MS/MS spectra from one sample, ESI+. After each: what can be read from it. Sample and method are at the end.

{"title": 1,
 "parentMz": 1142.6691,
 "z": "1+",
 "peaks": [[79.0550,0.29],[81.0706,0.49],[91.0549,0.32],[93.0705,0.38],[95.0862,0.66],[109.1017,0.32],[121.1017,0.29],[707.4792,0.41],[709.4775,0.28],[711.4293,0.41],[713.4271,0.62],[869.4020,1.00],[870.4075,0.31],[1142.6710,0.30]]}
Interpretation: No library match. Formula: undetermined. By mass alone: 121.1017 C9H13+, 109.1017 C8H13+, 95.0862 C7H11+, 93.0705 C7H9+, 91.0549 C7H7+, 81.0706 C6H9+, 79.0550 C6H7+. tR 14.7 min.

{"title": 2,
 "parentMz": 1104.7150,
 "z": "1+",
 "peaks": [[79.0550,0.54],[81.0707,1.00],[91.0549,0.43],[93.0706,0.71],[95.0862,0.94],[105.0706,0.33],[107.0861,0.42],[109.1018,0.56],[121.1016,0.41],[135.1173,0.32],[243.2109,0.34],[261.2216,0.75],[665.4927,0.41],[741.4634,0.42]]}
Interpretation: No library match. Formula: undetermined. By mass alone: 135.1173 C10H15+, 121.1016 C9H13+, 109.1018 C8H13+, 107.0861 C8H11+, 105.0706 C8H9+, 95.0862 C7H11+, 93.0706 C7H9+, 91.0549 C7H7+, 81.0707 C6H9+, 79.0550 C6H7+. tR 14.7 min.

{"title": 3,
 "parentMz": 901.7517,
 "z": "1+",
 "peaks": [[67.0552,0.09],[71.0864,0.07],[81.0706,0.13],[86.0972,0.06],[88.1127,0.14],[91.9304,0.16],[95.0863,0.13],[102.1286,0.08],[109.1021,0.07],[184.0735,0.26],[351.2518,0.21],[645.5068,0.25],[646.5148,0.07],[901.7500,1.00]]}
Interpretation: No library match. Formula: undetermined. By mass alone: 109.1021 C8H13+, 102.1286 C6H16N+, 95.0863 C7H11+, 88.1127 C5H14N+, 86.0972 C5H12N+, 81.0706 C6H9+, 71.0864 C5H11+, 67.0552 C5H7+. tR 14.7 min.

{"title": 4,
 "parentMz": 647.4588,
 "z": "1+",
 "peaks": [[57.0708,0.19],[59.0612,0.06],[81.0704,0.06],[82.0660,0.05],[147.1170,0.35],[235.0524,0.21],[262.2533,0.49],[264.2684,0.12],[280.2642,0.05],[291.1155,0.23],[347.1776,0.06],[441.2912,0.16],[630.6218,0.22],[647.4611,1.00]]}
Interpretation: C42H64O3P+; most likely C42H63O3P as [M+H]+. No structure assigned. Likely class: Benzene and substituted derivatives. Estimated probability 0.91. tR 14.7 min.
Annotated peaks: 647.4611 precursor; 347.1776 C20H28O3P+; 291.1155 C16H20O3P+; 235.0524 C12H12O3P+; 147.1170 C11H15+; 81.0704 C6H9+; 57.0708 C4H9+
Chance of each structure for C42H63O3P [M+H]+: Irgafos 168, CC(C)(C)c1ccc(OP(Oc2ccc(C(C)(C)C)cc2C(C)(C)C)Oc2ccc(C(C)(C)C)cc2C(C)(C)C)c(C(C)(C)C)c1 0.30; tris(3,5-ditert-butylphenyl) phosphite, CC(C)(C)c1cc(OP(Oc2cc(C(C)(C)C)cc(C(C)(C)C)c2)Oc2cc(C(C)(C)C)cc(C(C)(C)C)c2)cc(C(C)(C)C)c1 0.04; tris[2-tert-butyl-4-(2-methylpropyl)phenyl] phosphite, CC(C)Cc1ccc(OP(Oc2ccc(CC(C)C)cc2C(C)(C)C)Oc2ccc(CC(C)C)cc2C(C)(C)C)c(C(C)(C)C)c1 0.03; tris(2,5-ditert-butylphenyl) phosphite, CC(C)(C)c1ccc(C(C)(C)C)c(OP(Oc2cc(C(C)(C)C)ccc2C(C)(C)C)Oc2cc(C(C)(C)C)ccc2C(C)(C)C)c1 0.03; other 0.60

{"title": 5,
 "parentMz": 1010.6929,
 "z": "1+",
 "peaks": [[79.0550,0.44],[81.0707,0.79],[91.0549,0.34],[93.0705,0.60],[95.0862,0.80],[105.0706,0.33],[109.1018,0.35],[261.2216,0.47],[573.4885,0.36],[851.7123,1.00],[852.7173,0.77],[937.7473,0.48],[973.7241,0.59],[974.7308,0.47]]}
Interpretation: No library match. Formula: undetermined. By mass alone: 109.1018 C8H13+, 105.0706 C8H9+, 95.0862 C7H11+, 93.0705 C7H9+, 91.0549 C7H7+, 81.0707 C6H9+, 79.0550 C6H7+. tR 14.7 min.

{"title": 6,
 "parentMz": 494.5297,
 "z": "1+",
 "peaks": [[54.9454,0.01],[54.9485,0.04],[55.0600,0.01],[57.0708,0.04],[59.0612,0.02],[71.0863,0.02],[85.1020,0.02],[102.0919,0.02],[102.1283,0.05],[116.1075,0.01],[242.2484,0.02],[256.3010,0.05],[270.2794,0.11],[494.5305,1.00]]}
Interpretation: C33H68NO+; most likely C33H67NO as [M+H]+. No structure assigned. Estimated probability 0.85. tR 14.7 min.
Annotated peaks: 494.5305 precursor; 270.2794 C17H36NO+; 256.3010 C17H38N+; 242.2484 C15H32NO+; 116.1075 C6H14NO+; 102.1283 C6H16N+; 102.0919 C5H12NO+; 85.1020 C6H13+; 71.0863 C5H11+; 57.0708 C4H9+
Chance of each structure for C33H67NO [M+H]+: N-hexadecyl-N-methylhexadecanamide, CCCCCCCCCCCCCCCCN(C)C(=O)CCCCCCCCCCCCCCC 0.30; other 0.70

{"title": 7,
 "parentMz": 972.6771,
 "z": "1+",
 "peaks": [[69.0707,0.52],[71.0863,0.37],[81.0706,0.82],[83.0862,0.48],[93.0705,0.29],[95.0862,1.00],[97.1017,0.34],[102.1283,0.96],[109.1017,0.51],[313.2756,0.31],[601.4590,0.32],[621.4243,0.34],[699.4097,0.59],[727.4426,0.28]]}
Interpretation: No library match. Formula: undetermined. By mass alone: 109.1017 C8H13+, 102.1283 C6H16N+, 97.1017 C7H13+, 95.0862 C7H11+, 93.0705 C7H9+, 83.0862 C6H11+, 81.0706 C6H9+, 71.0863 C5H11+, 69.0707 C5H9+. tR 14.7 min.

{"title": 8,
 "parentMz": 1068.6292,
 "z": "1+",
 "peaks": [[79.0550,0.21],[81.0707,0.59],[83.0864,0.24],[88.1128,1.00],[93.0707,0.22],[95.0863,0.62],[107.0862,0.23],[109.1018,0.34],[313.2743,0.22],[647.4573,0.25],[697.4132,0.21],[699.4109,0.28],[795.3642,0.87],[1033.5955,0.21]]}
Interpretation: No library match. Formula: undetermined. Precursor loses H2O + NH3 to 1033.5955. By mass alone: 109.1018 C8H13+, 107.0862 C8H11+, 95.0863 C7H11+, 93.0707 C7H9+, 88.1128 C5H14N+, 83.0864 C6H11+, 81.0707 C6H9+, 79.0550 C6H7+. tR 14.7 min.

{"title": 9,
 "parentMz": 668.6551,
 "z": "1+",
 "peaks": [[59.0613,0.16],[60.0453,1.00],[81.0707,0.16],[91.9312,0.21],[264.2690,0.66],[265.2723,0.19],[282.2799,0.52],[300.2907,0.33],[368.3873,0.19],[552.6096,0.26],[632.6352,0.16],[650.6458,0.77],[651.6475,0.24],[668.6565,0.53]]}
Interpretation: Probably Cer 42:0;O3, C42H85NO4, as [M+H]+. Estimated probability 0.71. tR 14.7 min.
Annotated peaks: 668.6565 precursor; 650.6458 C42H84NO3+ (loss of H2O); 632.6352 C42H82NO2+ (loss of 2 H2O); 552.6096 C37H78NO+; 300.2907 C18H38NO2+; 282.2799 C18H36NO+; 264.2690 C18H34N+; 81.0707 C6H9+; 60.0453 C2H6NO+

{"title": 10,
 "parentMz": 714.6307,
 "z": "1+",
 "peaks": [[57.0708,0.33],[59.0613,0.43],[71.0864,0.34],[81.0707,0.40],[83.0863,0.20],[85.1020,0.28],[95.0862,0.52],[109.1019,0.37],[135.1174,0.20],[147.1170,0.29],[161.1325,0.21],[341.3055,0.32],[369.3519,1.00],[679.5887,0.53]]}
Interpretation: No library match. Formula: undetermined. By mass alone: 135.1174 C10H15+, 109.1019 C8H13+, 95.0862 C7H11+, 85.1020 C6H13+, 83.0863 C6H11+, 81.0707 C6H9+, 71.0864 C5H11+, 59.0613 C2H7N2+, 57.0708 C4H9+. tR 14.8 min.

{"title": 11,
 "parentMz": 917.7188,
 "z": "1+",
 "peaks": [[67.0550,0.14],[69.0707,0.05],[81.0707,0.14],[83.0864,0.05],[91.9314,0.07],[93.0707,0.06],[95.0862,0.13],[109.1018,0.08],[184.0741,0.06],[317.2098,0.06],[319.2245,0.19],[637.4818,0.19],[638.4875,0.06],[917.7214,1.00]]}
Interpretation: Best ion formula, uncertain: C57H98NaO7+. tR 14.8 min.
Annotated peaks: 917.7214 precursor; 319.2245 C18H32NaO3+; 317.2098 C18H30NaO3+; 184.0741 C9H12O4+•; 109.1018 C8H13+; 95.0862 C7H11+; 93.0707 C7H9+; 83.0864 C6H11+; 81.0707 C6H9+; 69.0707 C5H9+; 67.0550 C5H7+

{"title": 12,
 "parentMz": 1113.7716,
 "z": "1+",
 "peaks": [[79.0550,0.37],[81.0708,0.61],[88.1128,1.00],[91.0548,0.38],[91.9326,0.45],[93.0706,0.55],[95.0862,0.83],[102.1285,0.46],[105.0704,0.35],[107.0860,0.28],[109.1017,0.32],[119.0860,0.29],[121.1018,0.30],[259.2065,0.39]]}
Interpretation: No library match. Formula: undetermined. By mass alone: 121.1018 C9H13+, 119.0860 C9H11+, 109.1017 C8H13+, 107.0860 C8H11+, 105.0704 C8H9+, 102.1285 C6H16N+, 95.0862 C7H11+, 93.0706 C7H9+, 91.0548 C7H7+, 88.1128 C5H14N+, 81.0708 C6H9+, 79.0550 C6H7+. tR 14.8 min.

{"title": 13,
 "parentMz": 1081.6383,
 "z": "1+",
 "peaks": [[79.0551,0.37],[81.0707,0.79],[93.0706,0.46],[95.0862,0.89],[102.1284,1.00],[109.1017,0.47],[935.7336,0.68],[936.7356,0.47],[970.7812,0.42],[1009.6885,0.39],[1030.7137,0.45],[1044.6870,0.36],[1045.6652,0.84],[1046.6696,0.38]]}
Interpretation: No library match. Formula: undetermined. Precursor loses HCl to 1045.6652. By mass alone: 109.1017 C8H13+, 102.1284 C6H16N+, 95.0862 C7H11+, 93.0706 C7H9+, 81.0707 C6H9+, 79.0551 C6H7+. tR 14.8 min.

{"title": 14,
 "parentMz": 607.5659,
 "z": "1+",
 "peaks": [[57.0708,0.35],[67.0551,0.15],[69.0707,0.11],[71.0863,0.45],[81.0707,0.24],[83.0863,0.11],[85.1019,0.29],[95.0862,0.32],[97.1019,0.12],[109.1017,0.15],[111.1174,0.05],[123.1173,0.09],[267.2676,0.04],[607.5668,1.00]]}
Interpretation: C39H75O4+; most likely C39H76O5 as [M+H-H2O]+. No structure assigned. Estimated probability 0.88. tR 14.8 min.
Annotated peaks: 607.5668 precursor; 267.2676 C18H35O+; 123.1173 C9H15+; 111.1174 C8H15+; 109.1017 C8H13+; 97.1019 C7H13+; 95.0862 C7H11+; 85.1019 C6H13+; 83.0863 C6H11+; 81.0707 C6H9+; 71.0863 C5H11+; 69.0707 C5H9+; 67.0551 C5H7+; 57.0708 C4H9+

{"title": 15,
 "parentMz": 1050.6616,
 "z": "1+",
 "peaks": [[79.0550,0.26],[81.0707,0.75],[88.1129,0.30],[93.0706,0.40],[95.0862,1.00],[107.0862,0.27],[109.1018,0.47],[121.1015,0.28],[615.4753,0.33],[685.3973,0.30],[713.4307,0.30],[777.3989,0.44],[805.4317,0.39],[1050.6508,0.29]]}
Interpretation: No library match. Formula: undetermined. By mass alone: 121.1015 C9H13+, 109.1018 C8H13+, 107.0862 C8H11+, 95.0862 C7H11+, 93.0706 C7H9+, 88.1129 C5H14N+, 81.0707 C6H9+, 79.0550 C6H7+. tR 14.8 min.

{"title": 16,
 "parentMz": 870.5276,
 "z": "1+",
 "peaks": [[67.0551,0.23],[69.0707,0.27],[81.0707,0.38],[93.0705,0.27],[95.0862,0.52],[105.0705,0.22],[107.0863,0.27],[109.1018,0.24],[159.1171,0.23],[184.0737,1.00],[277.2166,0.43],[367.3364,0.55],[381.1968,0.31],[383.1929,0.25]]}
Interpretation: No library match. Formula: undetermined. By mass alone: 109.1018 C8H13+, 107.0863 C8H11+, 105.0705 C8H9+, 95.0862 C7H11+, 93.0705 C7H9+, 81.0707 C6H9+, 69.0707 C5H9+, 67.0551 C5H7+. tR 14.8 min.

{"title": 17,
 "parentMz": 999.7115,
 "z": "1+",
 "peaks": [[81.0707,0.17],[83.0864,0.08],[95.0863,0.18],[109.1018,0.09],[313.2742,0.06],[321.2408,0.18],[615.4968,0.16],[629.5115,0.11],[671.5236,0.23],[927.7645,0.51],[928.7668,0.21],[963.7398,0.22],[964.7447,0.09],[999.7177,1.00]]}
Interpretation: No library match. Formula: undetermined. Precursor loses HCl to 963.7398. By mass alone: 109.1018 C8H13+, 95.0863 C7H11+, 83.0864 C6H11+, 81.0707 C6H9+. tR 14.8 min.

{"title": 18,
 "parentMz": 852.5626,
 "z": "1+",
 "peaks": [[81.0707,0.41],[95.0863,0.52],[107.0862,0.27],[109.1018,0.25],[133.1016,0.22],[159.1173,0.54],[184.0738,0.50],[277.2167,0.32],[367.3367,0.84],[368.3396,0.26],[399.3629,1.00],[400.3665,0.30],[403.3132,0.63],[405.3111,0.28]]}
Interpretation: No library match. Formula: undetermined. By mass alone: 159.1173 C12H15+, 133.1016 C10H13+, 109.1018 C8H13+, 107.0862 C8H11+, 95.0863 C7H11+, 81.0707 C6H9+. tR 14.8 min.

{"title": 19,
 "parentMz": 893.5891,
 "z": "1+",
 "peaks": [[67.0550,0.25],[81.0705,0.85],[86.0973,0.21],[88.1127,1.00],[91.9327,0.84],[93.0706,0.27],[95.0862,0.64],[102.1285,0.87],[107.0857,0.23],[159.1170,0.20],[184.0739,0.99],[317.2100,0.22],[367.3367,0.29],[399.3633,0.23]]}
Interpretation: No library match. Formula: undetermined. By mass alone: 107.0857 C8H11+, 102.1285 C6H16N+, 95.0862 C7H11+, 93.0706 C7H9+, 88.1127 C5H14N+, 86.0973 C5H12N+, 81.0705 C6H9+, 67.0550 C5H7+. tR 14.8 min.

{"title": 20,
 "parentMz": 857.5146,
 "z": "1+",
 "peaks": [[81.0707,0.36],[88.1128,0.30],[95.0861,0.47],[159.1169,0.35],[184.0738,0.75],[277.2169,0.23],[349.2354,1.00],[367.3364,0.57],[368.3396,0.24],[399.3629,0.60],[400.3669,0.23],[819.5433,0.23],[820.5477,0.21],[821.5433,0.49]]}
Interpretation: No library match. Formula: undetermined. Precursor loses HCl to 821.5433. By mass alone: 95.0861 C7H11+, 88.1128 C5H14N+, 81.0707 C6H9+. tR 14.8 min.

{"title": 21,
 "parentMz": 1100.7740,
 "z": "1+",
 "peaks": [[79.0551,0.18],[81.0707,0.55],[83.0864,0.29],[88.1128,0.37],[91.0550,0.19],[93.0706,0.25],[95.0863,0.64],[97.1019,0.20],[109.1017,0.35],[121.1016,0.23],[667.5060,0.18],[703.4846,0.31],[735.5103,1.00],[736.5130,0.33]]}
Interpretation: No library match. Formula: undetermined. By mass alone: 121.1016 C9H13+, 109.1017 C8H13+, 97.1019 C7H13+, 95.0863 C7H11+, 93.0706 C7H9+, 91.0550 C7H7+, 88.1128 C5H14N+, 83.0864 C6H11+, 81.0707 C6H9+, 79.0551 C6H7+. tR 14.8 min.

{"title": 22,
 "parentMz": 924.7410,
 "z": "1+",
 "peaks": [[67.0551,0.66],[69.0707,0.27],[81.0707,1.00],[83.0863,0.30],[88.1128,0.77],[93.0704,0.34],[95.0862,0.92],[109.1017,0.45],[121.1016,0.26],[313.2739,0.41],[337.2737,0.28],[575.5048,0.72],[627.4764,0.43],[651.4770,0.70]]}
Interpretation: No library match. Formula: undetermined. By mass alone: 121.1016 C9H13+, 109.1017 C8H13+, 95.0862 C7H11+, 93.0704 C7H9+, 88.1128 C5H14N+, 83.0863 C6H11+, 81.0707 C6H9+, 69.0707 C5H9+, 67.0551 C5H7+. tR 14.8 min.

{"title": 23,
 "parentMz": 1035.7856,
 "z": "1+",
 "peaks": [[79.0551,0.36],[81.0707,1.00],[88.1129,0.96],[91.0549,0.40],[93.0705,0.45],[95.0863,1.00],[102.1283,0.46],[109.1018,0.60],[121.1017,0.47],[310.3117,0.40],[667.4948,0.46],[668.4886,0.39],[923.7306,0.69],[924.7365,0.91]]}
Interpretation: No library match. Formula: undetermined. By mass alone: 121.1017 C9H13+, 109.1018 C8H13+, 102.1283 C6H16N+, 95.0863 C7H11+, 93.0705 C7H9+, 91.0549 C7H7+, 88.1129 C5H14N+, 81.0707 C6H9+, 79.0551 C6H7+. tR 14.8 min.

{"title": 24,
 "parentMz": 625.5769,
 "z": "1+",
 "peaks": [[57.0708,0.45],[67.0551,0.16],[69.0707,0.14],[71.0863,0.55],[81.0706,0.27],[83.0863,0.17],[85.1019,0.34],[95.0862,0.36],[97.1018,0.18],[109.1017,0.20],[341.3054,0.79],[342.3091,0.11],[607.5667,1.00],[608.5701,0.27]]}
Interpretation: C39H77O5+; most likely C39H76O5 as [M+H]+. No structure assigned. Estimated probability 1.00. tR 14.8 min.
Annotated peaks: 607.5667 C39H75O4+ (loss of H2O); 341.3054 C21H41O3+; 109.1017 C8H13+; 97.1018 C7H13+; 95.0862 C7H11+; 85.1019 C6H13+; 83.0863 C6H11+; 81.0706 C6H9+; 71.0863 C5H11+; 69.0707 C5H9+; 67.0551 C5H7+; 57.0708 C4H9+

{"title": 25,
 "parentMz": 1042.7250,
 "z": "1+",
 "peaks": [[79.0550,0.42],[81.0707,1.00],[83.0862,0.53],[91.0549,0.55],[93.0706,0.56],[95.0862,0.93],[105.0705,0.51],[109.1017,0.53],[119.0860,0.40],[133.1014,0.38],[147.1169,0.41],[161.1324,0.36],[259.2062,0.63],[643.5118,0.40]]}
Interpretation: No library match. Formula: undetermined. By mass alone: 133.1014 C10H13+, 119.0860 C9H11+, 109.1017 C8H13+, 105.0705 C8H9+, 95.0862 C7H11+, 93.0706 C7H9+, 91.0549 C7H7+, 83.0862 C6H11+, 81.0707 C6H9+, 79.0550 C6H7+. tR 14.8 min.

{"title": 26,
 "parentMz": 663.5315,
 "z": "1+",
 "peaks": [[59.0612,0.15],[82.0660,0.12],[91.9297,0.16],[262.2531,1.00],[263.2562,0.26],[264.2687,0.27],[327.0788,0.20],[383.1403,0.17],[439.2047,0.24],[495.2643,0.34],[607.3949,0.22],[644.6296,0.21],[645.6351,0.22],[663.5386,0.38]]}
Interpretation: Composition C39H76KO5+; not identified further. Another ion of the same compound would help confirm this. Some main peaks are unassigned, so the spectrum may be mixed. tR 14.8 min.

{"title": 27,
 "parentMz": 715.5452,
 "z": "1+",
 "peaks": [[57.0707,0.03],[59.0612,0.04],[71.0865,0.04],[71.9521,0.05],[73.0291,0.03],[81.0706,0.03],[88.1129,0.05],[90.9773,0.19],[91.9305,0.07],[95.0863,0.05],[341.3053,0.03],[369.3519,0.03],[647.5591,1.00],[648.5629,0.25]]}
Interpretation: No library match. Formula: undetermined. By mass alone: 95.0863 C7H11+, 88.1129 C5H14N+. tR 14.8 min.

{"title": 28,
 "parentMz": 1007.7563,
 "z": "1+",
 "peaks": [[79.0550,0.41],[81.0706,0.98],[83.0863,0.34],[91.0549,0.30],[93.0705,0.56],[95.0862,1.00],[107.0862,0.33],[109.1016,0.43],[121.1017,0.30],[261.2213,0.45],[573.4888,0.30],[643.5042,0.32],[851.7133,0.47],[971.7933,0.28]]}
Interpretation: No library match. Formula: undetermined. By mass alone: 121.1017 C9H13+, 109.1016 C8H13+, 107.0862 C8H11+, 95.0862 C7H11+, 93.0705 C7H9+, 91.0549 C7H7+, 83.0863 C6H11+, 81.0706 C6H9+, 79.0550 C6H7+. tR 14.8 min.

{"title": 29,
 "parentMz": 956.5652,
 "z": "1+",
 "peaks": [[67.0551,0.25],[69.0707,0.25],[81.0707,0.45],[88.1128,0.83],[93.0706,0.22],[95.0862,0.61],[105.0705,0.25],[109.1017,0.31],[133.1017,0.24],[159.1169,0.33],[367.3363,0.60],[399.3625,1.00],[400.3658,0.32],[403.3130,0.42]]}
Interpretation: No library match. Formula: undetermined. By mass alone: 133.1017 C10H13+, 109.1017 C8H13+, 105.0705 C8H9+, 95.0862 C7H11+, 93.0706 C7H9+, 88.1128 C5H14N+, 81.0707 C6H9+, 69.0707 C5H9+, 67.0551 C5H7+. tR 14.8 min.

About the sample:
Organism or sample type: Homo sapiens
Instrument: Q-Exactive
Preparation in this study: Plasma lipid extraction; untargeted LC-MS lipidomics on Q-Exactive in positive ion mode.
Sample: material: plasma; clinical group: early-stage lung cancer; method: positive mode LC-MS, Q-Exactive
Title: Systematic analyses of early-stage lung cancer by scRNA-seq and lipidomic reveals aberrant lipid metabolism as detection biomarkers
